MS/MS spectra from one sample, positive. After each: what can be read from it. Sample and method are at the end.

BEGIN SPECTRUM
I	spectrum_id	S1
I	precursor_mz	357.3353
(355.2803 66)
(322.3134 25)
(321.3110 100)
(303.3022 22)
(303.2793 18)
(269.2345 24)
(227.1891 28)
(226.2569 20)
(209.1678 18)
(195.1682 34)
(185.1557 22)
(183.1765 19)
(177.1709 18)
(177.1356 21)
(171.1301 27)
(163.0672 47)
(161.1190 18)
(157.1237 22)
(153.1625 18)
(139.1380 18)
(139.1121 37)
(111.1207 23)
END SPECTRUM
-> Ion formula probably C22H45O3+. This scan alone may not settle the call. Some main peaks are unassigned, so the spectrum may be mixed. Retention 457 s.

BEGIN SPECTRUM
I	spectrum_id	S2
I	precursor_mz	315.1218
(313.2466 11)
(299.2510 6)
(296.2654 6)
(281.2489 15)
(264.2530 6)
(264.2371 7)
(263.2349 13)
(246.2234 9)
(245.2267 26)
(213.1750 6)
(195.1743 7)
(179.1861 7)
(179.1259 7)
(172.1098 8)
(165.1239 7)
(150.0656 6)
(149.1372 7)
(149.0591 100) [C9H9O2+]
(149.0187 11)
(105.0362 11)
(97.1000 6) [C7H13+]
(97.0658 7) [C6H9O+]
END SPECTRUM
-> Tentatively Diethylene glycol dibenzoate, O=C(OCCOCCOC(=O)c1ccccc1)c1ccccc1 or a related isomer (C18H18O5, [M+H]+). Retention 459 s.
Candidates for C18H18O5 [M+H]+, with the chance of each: 43% Diethylene glycol dibenzoate, O=C(OCCOCCOC(=O)c1ccccc1)c1ccccc1; 57% something else

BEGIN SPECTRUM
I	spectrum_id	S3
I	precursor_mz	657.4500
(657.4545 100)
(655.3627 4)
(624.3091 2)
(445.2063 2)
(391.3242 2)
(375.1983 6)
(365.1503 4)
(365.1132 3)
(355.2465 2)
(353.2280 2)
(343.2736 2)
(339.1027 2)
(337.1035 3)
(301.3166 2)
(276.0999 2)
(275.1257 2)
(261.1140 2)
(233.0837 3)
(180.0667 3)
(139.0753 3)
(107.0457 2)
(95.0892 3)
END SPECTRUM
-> Ion formula probably C34H66NaO10+. Another ion of the same compound would help confirm this. Retention 460 s.

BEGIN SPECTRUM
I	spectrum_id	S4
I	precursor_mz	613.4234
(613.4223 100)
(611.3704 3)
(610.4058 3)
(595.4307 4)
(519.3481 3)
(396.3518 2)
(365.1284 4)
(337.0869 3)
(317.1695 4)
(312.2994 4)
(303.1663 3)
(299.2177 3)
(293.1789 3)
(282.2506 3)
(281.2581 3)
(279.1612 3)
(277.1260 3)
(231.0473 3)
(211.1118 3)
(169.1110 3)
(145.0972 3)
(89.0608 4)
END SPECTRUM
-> Ion formula probably C32H62NaO9+. Another ion of the same compound would help confirm this. Retention 461 s.

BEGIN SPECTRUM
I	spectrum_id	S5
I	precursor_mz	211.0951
(211.0950 28) [C11H15O4+ precursor]
(195.1049 21)
(177.1025 20)
(150.0495 16)
(149.0598 100) [C9H9O2+ (*CCOC(=O)c1ccccc1)]
(123.1195 17)
(105.0347 71) [C7H5O+ benzoyl]
(84.0888 20)
END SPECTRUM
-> Likely 2-(2-Hydroxyethoxy)ethyl benzoate, O=C(OCCOCCO)c1ccccc1 (C11H14O4, [M+H]+). Likely class: Benzene and substituted derivatives. This scan alone may not settle the call. Retention 461 s.
Candidates for C11H14O4 [M+H]+, with the chance of each: 77% 2-(2-Hydroxyethoxy)ethyl benzoate, O=C(OCCOCCO)c1ccccc1; 23% something else

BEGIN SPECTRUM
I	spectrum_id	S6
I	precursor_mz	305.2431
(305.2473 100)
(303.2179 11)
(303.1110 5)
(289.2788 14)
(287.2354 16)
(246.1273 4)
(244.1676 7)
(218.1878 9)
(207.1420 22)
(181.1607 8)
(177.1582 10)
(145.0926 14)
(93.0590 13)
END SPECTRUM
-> The ion is C18H34NaO2+. Another ion of the same compound would help confirm this. Retention 462 s.

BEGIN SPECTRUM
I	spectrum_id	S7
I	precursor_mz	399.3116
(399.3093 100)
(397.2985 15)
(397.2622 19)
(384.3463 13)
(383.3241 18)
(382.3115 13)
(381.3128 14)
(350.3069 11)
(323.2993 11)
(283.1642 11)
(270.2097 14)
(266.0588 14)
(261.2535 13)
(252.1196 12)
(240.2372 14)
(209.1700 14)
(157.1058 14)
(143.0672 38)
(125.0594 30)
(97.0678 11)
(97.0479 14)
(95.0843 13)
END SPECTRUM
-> Ion formula probably C23H43O5+. This scan alone may not settle the call. Some main peaks are unassigned, so the spectrum may be mixed. Retention 463 s.

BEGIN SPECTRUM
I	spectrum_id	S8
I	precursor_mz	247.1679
(247.1689 48) [C12H19N6+ precursor]
(231.1180 13)
(207.1333 15) [C9H15N6+ (loss of C3H4)]
(189.1122 21) [C10H13N4+ (loss of C2H6N2)]
(165.1123 8) [C8H13N4+ (loss of C4H6N2)]
(150.1312 6)
(124.0886 100) [C6H10N3+]
(124.0655 16)
(124.0326 8)
END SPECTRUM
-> Ion formula probably C12H19N6+. This scan alone may not settle the call. Retention 464 s.

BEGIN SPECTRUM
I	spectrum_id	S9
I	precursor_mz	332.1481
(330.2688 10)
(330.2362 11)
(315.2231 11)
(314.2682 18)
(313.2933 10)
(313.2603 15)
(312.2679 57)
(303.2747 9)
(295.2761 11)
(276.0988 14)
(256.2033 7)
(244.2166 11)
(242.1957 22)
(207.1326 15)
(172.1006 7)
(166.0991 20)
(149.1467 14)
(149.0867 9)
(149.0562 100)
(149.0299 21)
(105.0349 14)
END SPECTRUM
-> The ion is C18H22NO5+. This scan alone may not settle the call. Some main peaks are unassigned, so the spectrum may be mixed. Retention 466 s.

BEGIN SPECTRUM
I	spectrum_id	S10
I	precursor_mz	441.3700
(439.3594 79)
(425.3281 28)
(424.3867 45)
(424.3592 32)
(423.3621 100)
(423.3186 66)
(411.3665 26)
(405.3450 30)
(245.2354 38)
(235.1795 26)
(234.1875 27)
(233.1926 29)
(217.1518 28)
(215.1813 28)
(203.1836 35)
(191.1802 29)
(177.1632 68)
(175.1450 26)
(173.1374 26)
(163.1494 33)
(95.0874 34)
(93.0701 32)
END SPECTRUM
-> Precursor loses H2O to 423.3621. Small ions: 163.1494 C12H19+, 95.0874 C7H11+. No formula scored well. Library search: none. Retention 468 s.

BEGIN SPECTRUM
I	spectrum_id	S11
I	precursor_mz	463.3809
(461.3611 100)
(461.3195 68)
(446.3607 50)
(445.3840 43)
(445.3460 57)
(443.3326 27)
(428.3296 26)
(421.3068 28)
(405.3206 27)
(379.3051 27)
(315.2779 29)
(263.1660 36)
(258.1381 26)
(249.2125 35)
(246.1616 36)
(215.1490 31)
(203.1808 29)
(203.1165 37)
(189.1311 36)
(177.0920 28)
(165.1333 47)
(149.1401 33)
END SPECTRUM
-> Ion formula probably C29H51O4+. This scan alone may not settle the call. Some main peaks are unassigned, so the spectrum may be mixed. Retention 472 s.

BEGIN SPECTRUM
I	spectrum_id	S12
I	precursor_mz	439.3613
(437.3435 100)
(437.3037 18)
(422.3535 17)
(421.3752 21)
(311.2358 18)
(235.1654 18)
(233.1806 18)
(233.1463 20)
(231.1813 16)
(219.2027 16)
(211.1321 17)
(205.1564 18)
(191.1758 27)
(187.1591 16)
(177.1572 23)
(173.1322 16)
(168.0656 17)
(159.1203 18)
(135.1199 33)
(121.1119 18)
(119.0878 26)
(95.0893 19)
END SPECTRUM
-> Ion formula probably C30H47O2+. This scan alone may not settle the call. Some main peaks are unassigned, so the spectrum may be mixed. Retention 474 s.

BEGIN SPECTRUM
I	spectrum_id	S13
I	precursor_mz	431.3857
(429.3680 31)
(429.3194 14)
(414.3897 44)
(413.3743 100) [C29H49O+ (loss of H2O)]
(411.3525 34)
(396.3715 11)
(395.3679 38) [C29H47+ (loss of 2 H2O)]
(395.2993 11)
(301.2548 11) [C21H33O+]
(288.2270 11)
(255.2043 11)
(231.1620 10)
(211.1518 9)
(177.1655 10) [C13H21+]
(177.1345 10)
(168.0882 10)
(161.1391 12)
(159.1185 10) [C12H15+]
(150.1089 10)
(139.1071 10)
(136.1077 13)
(119.0902 12)
END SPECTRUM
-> Ion formula probably C29H51O2+. Retention 475 s.

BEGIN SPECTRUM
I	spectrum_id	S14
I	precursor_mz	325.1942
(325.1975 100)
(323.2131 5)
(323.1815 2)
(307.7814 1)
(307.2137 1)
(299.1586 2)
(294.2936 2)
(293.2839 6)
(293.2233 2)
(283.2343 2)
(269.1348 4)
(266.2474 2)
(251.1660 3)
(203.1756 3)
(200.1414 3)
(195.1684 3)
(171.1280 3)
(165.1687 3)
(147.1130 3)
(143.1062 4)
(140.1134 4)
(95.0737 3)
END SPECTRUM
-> Precursor loses C4H8 to 269.1348. No formula scored well. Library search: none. Retention 475 s.

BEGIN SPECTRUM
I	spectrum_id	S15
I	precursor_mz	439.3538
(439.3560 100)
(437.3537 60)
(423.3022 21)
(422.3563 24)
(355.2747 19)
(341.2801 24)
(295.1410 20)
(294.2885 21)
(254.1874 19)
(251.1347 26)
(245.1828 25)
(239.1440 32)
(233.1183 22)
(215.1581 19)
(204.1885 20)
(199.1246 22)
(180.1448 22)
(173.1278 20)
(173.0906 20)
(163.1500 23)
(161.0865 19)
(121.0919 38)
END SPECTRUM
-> Ion formula probably C30H47O2+. This scan alone may not settle the call. Some main peaks are unassigned, so the spectrum may be mixed. Retention 475 s.

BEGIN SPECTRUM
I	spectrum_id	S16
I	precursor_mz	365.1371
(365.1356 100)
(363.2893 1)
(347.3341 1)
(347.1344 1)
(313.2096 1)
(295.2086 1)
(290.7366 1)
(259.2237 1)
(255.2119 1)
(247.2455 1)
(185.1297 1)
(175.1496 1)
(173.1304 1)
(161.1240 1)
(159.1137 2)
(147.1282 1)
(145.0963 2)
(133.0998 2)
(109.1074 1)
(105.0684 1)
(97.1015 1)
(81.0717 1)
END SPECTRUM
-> The ion is C20H22NaO5+. Another ion of the same compound would help confirm this. Retention 477 s.

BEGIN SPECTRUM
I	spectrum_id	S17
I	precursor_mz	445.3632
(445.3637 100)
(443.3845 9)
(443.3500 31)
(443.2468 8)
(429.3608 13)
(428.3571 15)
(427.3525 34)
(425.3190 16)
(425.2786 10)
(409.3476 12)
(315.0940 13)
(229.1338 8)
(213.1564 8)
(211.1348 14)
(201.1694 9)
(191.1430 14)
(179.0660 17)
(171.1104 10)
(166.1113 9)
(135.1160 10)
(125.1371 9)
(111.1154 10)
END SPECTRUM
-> Ion formula probably C29H49O3+. This scan alone may not settle the call. Retention 479 s.

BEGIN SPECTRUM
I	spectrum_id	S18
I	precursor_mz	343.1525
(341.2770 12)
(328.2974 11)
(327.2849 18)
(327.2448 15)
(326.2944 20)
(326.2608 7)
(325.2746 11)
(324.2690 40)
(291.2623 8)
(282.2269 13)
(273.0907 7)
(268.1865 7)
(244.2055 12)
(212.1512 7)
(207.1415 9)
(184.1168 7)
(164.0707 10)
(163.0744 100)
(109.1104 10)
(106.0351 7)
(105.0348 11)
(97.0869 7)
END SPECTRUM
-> Ion formula probably C20H23O5+. Some main peaks are unassigned, so the spectrum may be mixed. Retention 480 s.

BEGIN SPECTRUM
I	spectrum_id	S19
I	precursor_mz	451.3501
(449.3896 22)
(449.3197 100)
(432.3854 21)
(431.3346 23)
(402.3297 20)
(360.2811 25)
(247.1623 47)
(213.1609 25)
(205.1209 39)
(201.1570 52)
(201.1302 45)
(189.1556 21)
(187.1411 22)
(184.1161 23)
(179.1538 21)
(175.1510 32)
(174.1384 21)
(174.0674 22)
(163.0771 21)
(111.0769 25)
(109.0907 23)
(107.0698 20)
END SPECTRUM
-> Ion formula probably C31H47O2+. This scan alone may not settle the call. Some main peaks are unassigned, so the spectrum may be mixed. Retention 482 s.

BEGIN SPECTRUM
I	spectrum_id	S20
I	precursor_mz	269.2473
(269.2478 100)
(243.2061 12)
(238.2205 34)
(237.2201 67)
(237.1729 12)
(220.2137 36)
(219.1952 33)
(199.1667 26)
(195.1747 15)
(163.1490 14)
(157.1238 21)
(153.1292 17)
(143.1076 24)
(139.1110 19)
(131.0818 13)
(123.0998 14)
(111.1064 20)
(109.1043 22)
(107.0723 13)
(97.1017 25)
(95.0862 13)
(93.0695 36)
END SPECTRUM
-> Ion formula probably C17H33O2+. Retention 485 s.

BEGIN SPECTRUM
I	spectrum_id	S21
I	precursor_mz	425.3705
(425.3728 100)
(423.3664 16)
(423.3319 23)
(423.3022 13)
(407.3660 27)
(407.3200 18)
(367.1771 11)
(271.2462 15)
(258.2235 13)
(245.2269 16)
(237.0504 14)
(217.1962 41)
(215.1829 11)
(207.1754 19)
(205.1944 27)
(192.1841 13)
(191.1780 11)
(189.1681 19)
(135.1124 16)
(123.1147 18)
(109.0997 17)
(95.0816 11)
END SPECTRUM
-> Ranked ion formulas (unconfirmed): C25H49N2O3+, score 0.09. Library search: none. Retention 489 s.

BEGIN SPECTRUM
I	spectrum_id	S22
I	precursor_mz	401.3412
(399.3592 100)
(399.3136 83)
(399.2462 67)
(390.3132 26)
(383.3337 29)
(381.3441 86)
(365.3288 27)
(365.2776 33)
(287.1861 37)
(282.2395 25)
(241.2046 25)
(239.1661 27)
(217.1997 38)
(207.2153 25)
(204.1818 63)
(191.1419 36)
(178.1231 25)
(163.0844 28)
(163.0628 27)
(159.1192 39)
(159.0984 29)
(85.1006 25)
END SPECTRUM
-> Precursor loses H2O to 383.3337. Small ions: 85.1006 C6H13+. No formula scored well. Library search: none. Retention 490 s.

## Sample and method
Source given for the study: environmental samples
MS platform: maXis
Study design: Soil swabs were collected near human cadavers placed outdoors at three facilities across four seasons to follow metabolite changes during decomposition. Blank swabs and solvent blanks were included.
Material: soil swab near human cadaver
Method: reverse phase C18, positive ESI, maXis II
Treatment: cadaver decomposition
Setting: temperate forest facility
Project: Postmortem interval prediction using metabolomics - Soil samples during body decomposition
